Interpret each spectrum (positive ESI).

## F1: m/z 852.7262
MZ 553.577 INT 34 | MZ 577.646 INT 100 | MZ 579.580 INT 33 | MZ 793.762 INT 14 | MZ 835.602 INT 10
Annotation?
Best ion formula, uncertain: C51H98NO8+. A better scan would help confirm this. Elutes at 4018 s.

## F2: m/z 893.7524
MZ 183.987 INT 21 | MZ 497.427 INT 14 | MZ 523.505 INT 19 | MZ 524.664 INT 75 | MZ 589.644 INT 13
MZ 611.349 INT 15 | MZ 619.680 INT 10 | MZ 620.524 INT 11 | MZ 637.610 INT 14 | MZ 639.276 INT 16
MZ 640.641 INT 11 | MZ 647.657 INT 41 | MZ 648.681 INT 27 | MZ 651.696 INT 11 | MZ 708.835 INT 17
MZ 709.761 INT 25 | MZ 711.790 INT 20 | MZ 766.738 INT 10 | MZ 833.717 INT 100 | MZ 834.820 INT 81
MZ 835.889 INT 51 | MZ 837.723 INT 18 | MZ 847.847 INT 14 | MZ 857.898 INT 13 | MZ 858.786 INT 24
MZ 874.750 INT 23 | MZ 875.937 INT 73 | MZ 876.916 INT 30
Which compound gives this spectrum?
Best ion formula, uncertain: C53H101N2O8+. Another ion of the same compound would help confirm this. Elutes at 4019 s.

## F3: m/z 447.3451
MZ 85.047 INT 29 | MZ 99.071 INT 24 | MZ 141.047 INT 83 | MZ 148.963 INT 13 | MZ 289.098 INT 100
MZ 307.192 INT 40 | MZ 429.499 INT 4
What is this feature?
Best ion formula, uncertain: C28H47O4+. A better scan would help confirm this. Some main peaks are unassigned, so the spectrum may be mixed. Elutes at 4020 s.

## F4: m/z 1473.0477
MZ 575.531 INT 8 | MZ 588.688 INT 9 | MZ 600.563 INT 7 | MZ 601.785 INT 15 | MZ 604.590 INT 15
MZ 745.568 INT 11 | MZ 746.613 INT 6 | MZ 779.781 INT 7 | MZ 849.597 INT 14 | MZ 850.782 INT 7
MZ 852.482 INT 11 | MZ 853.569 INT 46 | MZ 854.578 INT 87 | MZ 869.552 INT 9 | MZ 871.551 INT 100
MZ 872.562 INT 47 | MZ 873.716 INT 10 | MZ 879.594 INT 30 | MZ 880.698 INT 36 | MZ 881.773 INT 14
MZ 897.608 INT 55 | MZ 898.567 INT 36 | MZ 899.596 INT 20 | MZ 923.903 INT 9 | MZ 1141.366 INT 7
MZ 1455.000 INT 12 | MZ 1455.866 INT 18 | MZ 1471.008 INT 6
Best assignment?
Best ion formula, uncertain: C81H152NO17P2+. A better scan would help confirm this. Some main peaks are unassigned, so the spectrum may be mixed. Elutes at 4021 s.

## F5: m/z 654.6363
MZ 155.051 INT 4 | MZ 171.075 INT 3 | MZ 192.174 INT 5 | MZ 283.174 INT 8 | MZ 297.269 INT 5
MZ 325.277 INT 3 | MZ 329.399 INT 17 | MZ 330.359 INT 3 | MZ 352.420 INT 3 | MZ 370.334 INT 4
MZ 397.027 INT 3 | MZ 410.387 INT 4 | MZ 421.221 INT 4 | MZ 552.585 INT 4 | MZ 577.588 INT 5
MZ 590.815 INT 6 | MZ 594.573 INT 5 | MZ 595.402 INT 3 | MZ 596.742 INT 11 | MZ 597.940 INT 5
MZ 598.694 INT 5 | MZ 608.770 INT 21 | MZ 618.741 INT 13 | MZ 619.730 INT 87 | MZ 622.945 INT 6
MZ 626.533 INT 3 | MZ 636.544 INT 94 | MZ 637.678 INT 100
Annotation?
Likely inorganic or metal-containing ion. Confidence 0.65. Elutes at 4028 s.

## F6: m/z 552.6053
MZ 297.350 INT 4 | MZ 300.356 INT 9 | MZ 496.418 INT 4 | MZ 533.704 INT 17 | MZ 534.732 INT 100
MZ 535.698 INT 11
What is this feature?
Likely inorganic or metal-containing ion. Confidence 0.80. Elutes at 4029 s.

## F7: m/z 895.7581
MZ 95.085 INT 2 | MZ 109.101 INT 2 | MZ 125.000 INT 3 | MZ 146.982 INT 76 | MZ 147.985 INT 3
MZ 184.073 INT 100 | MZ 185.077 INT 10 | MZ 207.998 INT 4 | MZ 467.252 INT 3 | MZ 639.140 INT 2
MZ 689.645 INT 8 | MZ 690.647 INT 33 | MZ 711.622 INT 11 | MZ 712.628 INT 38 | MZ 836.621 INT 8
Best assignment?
[M+H]+ of SM 48:3;O2, C53H103N2O6P. Elutes at 4030 s.

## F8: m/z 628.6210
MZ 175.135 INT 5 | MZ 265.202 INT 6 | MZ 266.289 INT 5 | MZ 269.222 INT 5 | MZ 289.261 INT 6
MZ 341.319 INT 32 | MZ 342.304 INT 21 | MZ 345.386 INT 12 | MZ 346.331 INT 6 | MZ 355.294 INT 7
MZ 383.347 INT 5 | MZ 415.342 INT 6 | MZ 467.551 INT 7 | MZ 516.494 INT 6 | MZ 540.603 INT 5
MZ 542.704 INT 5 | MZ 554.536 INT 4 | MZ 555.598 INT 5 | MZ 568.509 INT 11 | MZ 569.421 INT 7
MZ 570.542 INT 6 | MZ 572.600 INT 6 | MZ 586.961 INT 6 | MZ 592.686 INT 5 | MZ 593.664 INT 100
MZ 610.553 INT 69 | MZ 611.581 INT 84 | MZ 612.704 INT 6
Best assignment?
Best ion formula, uncertain: C39H82NO4+. A better scan would help confirm this. Elutes at 4032 s.

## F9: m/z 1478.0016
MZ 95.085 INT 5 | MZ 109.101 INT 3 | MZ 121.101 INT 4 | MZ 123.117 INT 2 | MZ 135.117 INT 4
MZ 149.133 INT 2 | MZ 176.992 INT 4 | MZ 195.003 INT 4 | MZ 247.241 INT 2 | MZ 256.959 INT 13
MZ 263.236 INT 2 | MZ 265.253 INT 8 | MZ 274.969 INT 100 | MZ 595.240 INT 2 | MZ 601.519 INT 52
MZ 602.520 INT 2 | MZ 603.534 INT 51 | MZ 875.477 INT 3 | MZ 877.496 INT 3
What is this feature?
A weak lead: CL 72:5, C81H148O17P2, [M+Na]+. Confidence 0.58. Elutes at 4033 s.
Annotated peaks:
- 95.085: C7H11+
- 176.992: C3H7NaO5P+
- 256.959: C3H8NaO8P2+
- 265.253: C18H33O+
- 274.969: C3H10NaO9P2+

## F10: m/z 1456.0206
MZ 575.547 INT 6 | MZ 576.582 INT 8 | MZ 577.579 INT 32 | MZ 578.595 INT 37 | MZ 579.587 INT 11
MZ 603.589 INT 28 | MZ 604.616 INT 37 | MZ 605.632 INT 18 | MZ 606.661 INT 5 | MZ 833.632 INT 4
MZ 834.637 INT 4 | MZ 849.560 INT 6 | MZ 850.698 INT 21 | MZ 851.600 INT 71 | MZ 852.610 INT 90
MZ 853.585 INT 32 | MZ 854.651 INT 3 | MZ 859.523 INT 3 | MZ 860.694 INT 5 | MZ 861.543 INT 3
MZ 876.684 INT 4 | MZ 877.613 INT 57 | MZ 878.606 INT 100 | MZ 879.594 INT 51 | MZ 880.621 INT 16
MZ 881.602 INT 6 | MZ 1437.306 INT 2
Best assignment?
Best ion formula, uncertain: C81H149O17P2+. Another ion of the same compound would help confirm this. Some main peaks are unassigned, so the spectrum may be mixed. Elutes at 4035 s.

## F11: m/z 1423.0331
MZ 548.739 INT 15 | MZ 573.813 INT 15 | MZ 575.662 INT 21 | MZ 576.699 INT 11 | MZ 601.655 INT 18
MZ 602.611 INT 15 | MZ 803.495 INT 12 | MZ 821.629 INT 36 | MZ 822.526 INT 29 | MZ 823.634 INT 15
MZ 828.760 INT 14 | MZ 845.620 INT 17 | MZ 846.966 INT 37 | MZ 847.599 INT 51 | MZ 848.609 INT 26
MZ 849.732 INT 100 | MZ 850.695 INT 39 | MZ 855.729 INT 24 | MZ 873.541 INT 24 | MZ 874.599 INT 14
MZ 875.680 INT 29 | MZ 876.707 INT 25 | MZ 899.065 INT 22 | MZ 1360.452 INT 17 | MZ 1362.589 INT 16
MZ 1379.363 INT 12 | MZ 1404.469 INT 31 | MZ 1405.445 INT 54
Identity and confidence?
Best ion formula, uncertain: C77H150NO17P2+. Some main peaks are unassigned, so the spectrum may be mixed. Elutes at 4036 s.

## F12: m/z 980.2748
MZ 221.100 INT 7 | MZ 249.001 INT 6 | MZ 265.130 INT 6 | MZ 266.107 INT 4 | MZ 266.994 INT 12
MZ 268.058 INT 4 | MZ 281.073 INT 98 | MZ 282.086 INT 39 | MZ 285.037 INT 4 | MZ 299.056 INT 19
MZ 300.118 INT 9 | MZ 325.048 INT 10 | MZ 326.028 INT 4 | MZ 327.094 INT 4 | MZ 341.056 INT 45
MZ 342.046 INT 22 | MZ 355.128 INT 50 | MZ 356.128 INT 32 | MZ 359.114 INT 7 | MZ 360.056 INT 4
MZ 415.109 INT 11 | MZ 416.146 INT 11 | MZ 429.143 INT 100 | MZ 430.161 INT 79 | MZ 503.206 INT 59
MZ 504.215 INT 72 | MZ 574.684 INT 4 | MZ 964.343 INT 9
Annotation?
Likely siloxane background ion. A better scan would help confirm this. Confidence 0.93. Elutes at 4046 s.

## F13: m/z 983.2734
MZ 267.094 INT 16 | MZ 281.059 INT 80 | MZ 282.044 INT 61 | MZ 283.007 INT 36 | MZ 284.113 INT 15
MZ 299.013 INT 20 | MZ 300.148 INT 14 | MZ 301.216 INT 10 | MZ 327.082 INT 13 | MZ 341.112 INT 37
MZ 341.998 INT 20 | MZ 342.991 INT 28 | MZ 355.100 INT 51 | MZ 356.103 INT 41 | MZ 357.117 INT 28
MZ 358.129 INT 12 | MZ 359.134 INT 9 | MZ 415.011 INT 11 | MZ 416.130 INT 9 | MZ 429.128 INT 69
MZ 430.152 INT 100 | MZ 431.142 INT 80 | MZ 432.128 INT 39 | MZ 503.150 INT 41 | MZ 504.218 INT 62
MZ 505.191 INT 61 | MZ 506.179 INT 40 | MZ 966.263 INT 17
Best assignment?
Likely siloxane background ion. A better scan would help confirm this. Confidence 0.93. Elutes at 4049 s.

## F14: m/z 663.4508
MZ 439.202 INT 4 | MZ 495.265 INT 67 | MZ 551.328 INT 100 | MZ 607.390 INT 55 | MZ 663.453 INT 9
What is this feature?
Likely Tris(2,4-di-tert-butylphenyl)phosphate, CC(C)(C)c1ccc(OP(=O)(Oc2ccc(C(C)(C)C)cc2C(C)(C)C)Oc2ccc(C(C)(C)C)cc2C(C)(C)C)c(C(C)(C)C)c1 or a close isomer (C42H63O4P, [M+H]+). Class: Organic phosphoric acids and derivatives. Confidence 0.75. Elutes at 4066 s.
Annotated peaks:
- 439.202: C26H32O4P+
- 495.265: C30H40O4P+
- 551.328: C34H48O4P+
- 607.390: C38H56O4P+ (loss of C4H8)
- 663.453: C42H64O4P+ (precursor)
Structure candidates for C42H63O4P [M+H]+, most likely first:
- Tris(2,4-di-tert-butylphenyl)phosphate, CC(C)(C)c1ccc(OP(=O)(Oc2ccc(C(C)(C)C)cc2C(C)(C)C)Oc2ccc(C(C)(C)C)cc2C(C)(C)C)c(C(C)(C)C)c1 (40%)
- tris(3,5-ditert-butylphenyl) phosphate, CC(C)(C)c1cc(OP(=O)(Oc2cc(C(C)(C)C)cc(C(C)(C)C)c2)Oc2cc(C(C)(C)C)cc(C(C)(C)C)c2)cc(C(C)(C)C)c1 (4%)
- other (56%)

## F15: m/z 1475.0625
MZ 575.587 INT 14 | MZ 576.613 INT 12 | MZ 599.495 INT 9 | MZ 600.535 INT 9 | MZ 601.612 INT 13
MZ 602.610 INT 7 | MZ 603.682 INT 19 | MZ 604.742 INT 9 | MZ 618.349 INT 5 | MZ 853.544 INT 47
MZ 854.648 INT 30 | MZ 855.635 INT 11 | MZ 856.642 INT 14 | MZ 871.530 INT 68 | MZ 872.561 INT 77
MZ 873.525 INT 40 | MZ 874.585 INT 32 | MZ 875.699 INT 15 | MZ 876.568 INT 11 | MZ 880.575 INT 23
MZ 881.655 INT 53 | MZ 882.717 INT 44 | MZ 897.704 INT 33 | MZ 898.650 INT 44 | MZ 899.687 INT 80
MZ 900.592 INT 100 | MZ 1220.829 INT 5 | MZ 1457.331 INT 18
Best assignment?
Best ion formula, uncertain: C81H154NO17P2+. Some main peaks are unassigned, so the spectrum may be mixed. Elutes at 4068 s.

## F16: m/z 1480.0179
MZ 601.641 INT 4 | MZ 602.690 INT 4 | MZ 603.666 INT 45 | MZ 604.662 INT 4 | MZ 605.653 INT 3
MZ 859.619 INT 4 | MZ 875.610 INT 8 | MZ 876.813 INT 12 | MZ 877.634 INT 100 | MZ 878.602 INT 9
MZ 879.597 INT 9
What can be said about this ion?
Best ion formula, uncertain: C81H150NaO17P2+. A better scan would help confirm this. Some main peaks are unassigned, so the spectrum may be mixed. Elutes at 4069 s.

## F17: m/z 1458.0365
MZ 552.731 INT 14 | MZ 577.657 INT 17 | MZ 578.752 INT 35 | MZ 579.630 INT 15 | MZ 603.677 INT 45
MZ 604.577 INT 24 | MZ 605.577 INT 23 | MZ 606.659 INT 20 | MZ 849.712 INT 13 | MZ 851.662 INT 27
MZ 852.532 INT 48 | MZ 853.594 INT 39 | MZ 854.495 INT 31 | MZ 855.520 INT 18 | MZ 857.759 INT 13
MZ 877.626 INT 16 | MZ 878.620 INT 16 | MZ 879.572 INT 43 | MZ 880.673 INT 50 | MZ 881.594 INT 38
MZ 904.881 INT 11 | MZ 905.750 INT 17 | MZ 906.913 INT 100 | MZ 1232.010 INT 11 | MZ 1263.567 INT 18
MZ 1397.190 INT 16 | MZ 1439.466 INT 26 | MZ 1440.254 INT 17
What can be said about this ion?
Best ion formula, uncertain: C81H151O17P2+. Another ion of the same compound would help confirm this. Some main peaks are unassigned, so the spectrum may be mixed. Elutes at 4071 s.

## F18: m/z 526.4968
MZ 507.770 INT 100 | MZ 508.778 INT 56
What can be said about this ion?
Likely inorganic or metal-containing ion. Confidence 0.80. Elutes at 4076 s.

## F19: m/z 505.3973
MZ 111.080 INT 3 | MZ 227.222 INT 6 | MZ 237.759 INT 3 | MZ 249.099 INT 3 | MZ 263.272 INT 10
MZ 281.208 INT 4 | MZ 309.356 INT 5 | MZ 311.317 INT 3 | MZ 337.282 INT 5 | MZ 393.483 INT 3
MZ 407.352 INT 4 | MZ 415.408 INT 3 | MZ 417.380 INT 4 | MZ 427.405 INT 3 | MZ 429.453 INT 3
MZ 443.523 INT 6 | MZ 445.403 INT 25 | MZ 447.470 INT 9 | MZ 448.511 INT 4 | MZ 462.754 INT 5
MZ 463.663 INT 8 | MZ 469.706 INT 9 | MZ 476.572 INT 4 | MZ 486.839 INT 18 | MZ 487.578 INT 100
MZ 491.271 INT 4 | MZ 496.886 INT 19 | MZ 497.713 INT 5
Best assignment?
Best ion formula, uncertain: C30H53N2O4+. A better scan would help confirm this. Some main peaks are unassigned, so the spectrum may be mixed. Elutes at 4078 s.

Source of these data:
Species: Homo sapiens
MS platform: LTQ Orbitrap Velos
Study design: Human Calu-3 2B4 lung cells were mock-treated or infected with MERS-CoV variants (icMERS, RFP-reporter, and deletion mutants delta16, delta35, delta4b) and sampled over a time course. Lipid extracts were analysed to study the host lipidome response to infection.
Run details: material: Calu-3 2B4 cells; time: 0 hours; treatment: MERS-CoV delta4b mutant infection; method: lipidomics, positive mode
Data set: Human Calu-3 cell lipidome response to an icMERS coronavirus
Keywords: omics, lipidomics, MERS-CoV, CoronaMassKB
